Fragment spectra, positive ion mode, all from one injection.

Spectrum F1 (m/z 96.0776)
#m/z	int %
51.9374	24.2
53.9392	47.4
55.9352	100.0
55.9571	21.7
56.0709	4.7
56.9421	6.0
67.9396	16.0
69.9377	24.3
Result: Reads as inorganic or metal-containing ion. Retention time: 0.5 min.

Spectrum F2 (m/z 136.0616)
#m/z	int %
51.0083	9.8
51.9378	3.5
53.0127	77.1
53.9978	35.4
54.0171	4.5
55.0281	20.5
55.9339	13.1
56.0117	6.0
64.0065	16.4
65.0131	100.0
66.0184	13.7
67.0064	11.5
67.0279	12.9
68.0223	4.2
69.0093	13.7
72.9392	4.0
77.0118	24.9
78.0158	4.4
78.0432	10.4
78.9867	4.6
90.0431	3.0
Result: The ion is C5H6N5+. This scan alone may not settle the call. Retention time: 0.5 min.
Peak formulas, by exact mass: m/z 53.0127 C2HN2+ | m/z 55.0281 C2H3N2+ | m/z 65.0131 C3HN2+ | m/z 67.0279 C3H3N2+ | m/z 77.0118 C4HN2+

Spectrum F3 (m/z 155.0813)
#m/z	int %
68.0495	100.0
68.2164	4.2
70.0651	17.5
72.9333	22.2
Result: C7H11N2O2+; most likely C7H10N2O2 as [M+H]+. No structure assigned. Retention time: 0.5 min.
Ranked candidates for C7H10N2O2 [M+H]+: 17% Cyclo-prolylglycine, O=C1NCC(=O)N2CCCC12 | 4% CN1C(=O)C2CNCC2C1=O | 79% none of these
Peak formulas, by exact mass: m/z 68.0495 C4H6N+ | m/z 70.0651 C4H8N+

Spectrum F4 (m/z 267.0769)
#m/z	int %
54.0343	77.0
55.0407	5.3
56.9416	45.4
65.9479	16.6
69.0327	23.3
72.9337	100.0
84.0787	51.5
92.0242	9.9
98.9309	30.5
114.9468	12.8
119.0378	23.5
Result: Best ion formula, uncertain: C15H11N2O3+. This scan alone may not settle the call. Much of the strong signal is not assigned to this ion. Retention time: 0.5 min.

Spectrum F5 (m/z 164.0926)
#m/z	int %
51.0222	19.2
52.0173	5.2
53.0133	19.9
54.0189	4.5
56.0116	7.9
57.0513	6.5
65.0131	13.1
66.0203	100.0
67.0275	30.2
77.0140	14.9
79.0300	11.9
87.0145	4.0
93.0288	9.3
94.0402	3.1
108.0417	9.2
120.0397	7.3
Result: [M+H]+ of C7H9N5, probably 6-dimethylaminopurine, CN(C)c1ncnc2nc[nH]c12. Retention time: 0.5 min.
Ranked candidates for C7H9N5 [M+H]+: 84% 6-dimethylaminopurine, CN(C)c1ncnc2nc[nH]c12 | 16% none of these
Peak formulas, by exact mass: m/z 51.0222 C4H3+ | m/z 52.0173 C3H2N+ | m/z 53.0133 C2HN2+ | m/z 65.0131 C3HN2+ | m/z 67.0275 C3H3N2+ | m/z 77.0140 C4HN2+ | m/z 79.0300 C4H3N2+

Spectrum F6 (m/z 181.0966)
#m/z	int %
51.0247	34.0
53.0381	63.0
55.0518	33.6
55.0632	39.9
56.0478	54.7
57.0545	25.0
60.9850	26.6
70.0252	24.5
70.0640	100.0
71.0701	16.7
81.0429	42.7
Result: Best ion formula, uncertain: C9H13N2O2+. Retention time: 0.6 min.
Peak formulas, by exact mass: m/z 53.0381 C4H5+ | m/z 56.0478 C3H6N+ | m/z 70.0640 C4H8N+ | m/z 81.0429 C4H5N2+

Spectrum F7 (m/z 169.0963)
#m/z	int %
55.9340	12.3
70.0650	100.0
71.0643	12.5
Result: C8H13N2O2+; most likely C8H12N2O2 as [M+H]+. No structure assigned. Retention time: 0.6 min.
Ranked candidates for C8H12N2O2 [M+H]+: 6% N-prop-2-enoylpyrrolidine-2-carboxamide, C=CC(=O)NC(=O)C1CCCN1 | 5% Cyclo(-Ala-Pro), CC1N=C(O)C2CCCN2C1=O | 89% none of these
Peak formulas, by exact mass: m/z 70.0650 C4H8N+

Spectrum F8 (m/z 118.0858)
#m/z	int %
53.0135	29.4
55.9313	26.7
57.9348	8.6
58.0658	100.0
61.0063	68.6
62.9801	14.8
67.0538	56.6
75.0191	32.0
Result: The ion is C5H12NO2+. Retention time: 0.6 min.

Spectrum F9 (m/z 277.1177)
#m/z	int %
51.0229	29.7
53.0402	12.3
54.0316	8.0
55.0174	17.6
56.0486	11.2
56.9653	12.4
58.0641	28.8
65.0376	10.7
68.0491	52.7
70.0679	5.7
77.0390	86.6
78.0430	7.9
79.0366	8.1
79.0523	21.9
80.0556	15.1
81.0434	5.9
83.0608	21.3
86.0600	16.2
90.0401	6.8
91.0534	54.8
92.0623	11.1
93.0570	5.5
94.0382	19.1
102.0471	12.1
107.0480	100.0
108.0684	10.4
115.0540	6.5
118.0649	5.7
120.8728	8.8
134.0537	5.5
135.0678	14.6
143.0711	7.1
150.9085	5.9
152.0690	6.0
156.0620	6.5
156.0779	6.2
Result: Tentatively cyclo(3-Hydroxy-Pro-Tyr), O=C1NC(Cc2ccc(O)cc2)C(=O)N2CC(O)CC12 or a related isomer (C14H16N2O4, [M+H]+). Likely class: Carboxylic acids and derivatives. Retention time: 0.7 min.
Ranked candidates for C14H16N2O4 [M+H]+: 59% cyclo(3-Hydroxy-Pro-Tyr), O=C1NC(Cc2ccc(O)cc2)C(=O)N2CC(O)CC12 | 41% none of these
Peak formulas, by exact mass: m/z 51.0229 C4H3+ | m/z 55.0174 C3H3O+ | m/z 56.0486 C3H6N+ | m/z 58.0641 C3H8N+ | m/z 65.0376 C5H5+ | m/z 68.0491 C4H6N+ | m/z 77.0390 C6H5+ | m/z 81.0434 C4H5N2+ | m/z 83.0608 C4H7N2+ | m/z 86.0600 C4H8NO+ | m/z 91.0534 C7H7+ | m/z 107.0480 C7H7O+ | m/z 115.0540 C9H7+ | m/z 118.0649 C8H8N+ | m/z 143.0711 C7H11O3+ | m/z 152.0690 C8H10NO2+

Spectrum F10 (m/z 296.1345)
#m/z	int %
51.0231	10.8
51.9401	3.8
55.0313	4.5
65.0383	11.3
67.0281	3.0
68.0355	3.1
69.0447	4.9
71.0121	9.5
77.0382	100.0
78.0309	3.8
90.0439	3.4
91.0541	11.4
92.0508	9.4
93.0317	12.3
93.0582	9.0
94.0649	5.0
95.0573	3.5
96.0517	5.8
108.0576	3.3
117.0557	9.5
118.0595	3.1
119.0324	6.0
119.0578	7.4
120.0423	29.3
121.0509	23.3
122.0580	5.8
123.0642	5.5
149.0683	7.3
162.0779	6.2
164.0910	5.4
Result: [M+H]+ of C12H17N5O4, probably N6,N6-Dimethyladenosine, CN(C)c1ncnc2c1ncn2C1OC(CO)C(O)C1O. This scan alone may not settle the call. Retention time: 0.7 min.
Ranked candidates for C12H17N5O4 [M+H]+: 74% N6,N6-Dimethyladenosine, CN(C)c1ncnc2c1ncn2C1OC(CO)C(O)C1O | 26% none of these
Peak formulas, by exact mass: m/z 51.0231 C4H3+ | m/z 65.0383 C5H5+ | m/z 69.0447 C3H5N2+ | m/z 71.0121 C3H3O2+ | m/z 77.0382 C6H5+ | m/z 91.0541 C7H7+ | m/z 92.0508 C6H6N+ | m/z 94.0649 C6H8N+ | m/z 117.0557 C5H9O3+ | m/z 121.0509 C5H5N4+ | m/z 123.0642 C4H11O4+ | m/z 162.0779 C7H8N5+ (*n1cnc2c(N(C)C)ncnc21)

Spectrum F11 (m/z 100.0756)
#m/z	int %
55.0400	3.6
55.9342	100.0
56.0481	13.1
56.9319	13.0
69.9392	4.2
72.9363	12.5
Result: C5H10NO+; most likely C5H9NO as [M+H]+. No structure assigned. Much of the strong signal is not assigned to this ion. Retention time: 0.7 min.

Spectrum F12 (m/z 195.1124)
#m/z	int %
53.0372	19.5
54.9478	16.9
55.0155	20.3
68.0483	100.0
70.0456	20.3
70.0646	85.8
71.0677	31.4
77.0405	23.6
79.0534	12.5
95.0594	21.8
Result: Tentatively O=C1C2CCCN2C(=O)C2CCCN12 or a related isomer (C10H14N2O2, [M+H]+). Retention time: 0.9 min.
Ranked candidates for C10H14N2O2 [M+H]+: 70% O=C1C2CCCN2C(=O)C2CCCN12 | 5% C=CCC1NC(=O)C2CCCN2C1=O | 25% none of these
Peak formulas, by exact mass: m/z 53.0372 C4H5+ | m/z 68.0483 C4H6N+ | m/z 70.0646 C4H8N+ | m/z 79.0534 C6H7+ | m/z 95.0594 C5H7N2+

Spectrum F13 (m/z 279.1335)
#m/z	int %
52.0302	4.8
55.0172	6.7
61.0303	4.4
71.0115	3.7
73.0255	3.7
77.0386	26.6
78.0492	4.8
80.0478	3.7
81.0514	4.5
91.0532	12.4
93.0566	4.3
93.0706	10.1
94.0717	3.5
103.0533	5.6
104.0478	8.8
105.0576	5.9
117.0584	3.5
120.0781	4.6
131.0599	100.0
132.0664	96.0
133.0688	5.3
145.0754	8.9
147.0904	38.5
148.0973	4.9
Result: [M+H]+ of C14H18N2O4, probably alpha-ribazole, Cc1cc2ncn(C3OC(CO)C(O)C3O)c2cc1C. Likely class: Nucleoside and nucleotide analogues. Retention time: 0.9 min.
Ranked candidates for C14H18N2O4 [M+H]+: 76% alpha-ribazole, Cc1cc2ncn(C3OC(CO)C(O)C3O)c2cc1C | 4% 2-(5,6-dimethylbenzimidazol-1-yl)oxane-3,4,5-triol, Cc1cc2ncn(C3OCC(O)C(O)C3O)c2cc1C | 20% none of these
Peak formulas, by exact mass: m/z 55.0172 C3H3O+ | m/z 77.0386 C6H5+ phenyl | m/z 91.0532 C7H7+ | m/z 93.0706 C7H9+ | m/z 103.0533 C8H7+ | m/z 104.0478 C7H6N+ | m/z 131.0599 C8H7N2+ | m/z 132.0664 C5H10NO3+ | m/z 145.0754 C9H9N2+ (*n1cnc2cc(C)c(C)cc21) | m/z 147.0904 C9H11N2+ (*n1cnc2cc(C)c(C)cc21) | m/z 148.0973 C6H14NO3+

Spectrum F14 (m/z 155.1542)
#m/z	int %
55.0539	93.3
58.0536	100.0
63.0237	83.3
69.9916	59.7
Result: C9H19N2+; most likely C9H18N2 as [M+H]+. No structure assigned. This scan alone may not settle the call. Retention time: 0.9 min.
Peak formulas, by exact mass: m/z 55.0539 C4H7+ | m/z 63.0237 C5H3+

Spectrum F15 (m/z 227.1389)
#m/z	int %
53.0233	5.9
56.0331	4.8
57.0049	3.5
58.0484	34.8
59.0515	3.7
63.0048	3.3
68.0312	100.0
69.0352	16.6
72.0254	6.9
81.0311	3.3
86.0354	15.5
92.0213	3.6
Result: Best ion formula, uncertain: C11H19N2O3+. This scan alone may not settle the call. Much of the strong signal is not assigned to this ion. Retention time: 1.0 min.

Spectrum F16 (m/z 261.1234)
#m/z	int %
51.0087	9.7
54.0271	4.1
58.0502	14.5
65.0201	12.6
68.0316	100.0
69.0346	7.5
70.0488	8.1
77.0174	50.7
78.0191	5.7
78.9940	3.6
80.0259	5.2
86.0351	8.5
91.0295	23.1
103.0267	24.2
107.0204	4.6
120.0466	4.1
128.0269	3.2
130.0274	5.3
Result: The ion is C14H17N2O3+. This scan alone may not settle the call. Much of the strong signal is not assigned to this ion. Retention time: 1.0 min.

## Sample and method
Species: Antarctic bacteria
Mass spectrometer: Agilent QTOF
Medium: CGA
Data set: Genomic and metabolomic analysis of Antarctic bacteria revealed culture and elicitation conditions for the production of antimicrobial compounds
Keywords: Metabolome, Antarctic, Bacteria
MassIVE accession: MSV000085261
